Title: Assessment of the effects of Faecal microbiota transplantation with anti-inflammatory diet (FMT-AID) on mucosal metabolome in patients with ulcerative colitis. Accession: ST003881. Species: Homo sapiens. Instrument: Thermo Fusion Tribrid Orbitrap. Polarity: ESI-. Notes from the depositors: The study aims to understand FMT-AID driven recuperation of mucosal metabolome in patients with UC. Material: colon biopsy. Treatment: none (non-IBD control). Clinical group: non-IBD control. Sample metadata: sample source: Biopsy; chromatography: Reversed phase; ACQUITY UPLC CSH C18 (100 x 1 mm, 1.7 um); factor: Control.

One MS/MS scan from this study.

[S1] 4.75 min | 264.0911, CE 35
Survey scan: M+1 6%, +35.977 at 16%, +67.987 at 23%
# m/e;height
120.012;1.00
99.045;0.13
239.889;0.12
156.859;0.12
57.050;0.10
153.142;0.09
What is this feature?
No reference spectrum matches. Candidate ion formulas, none certain: C10H18NO5S- (51% of fragment height).
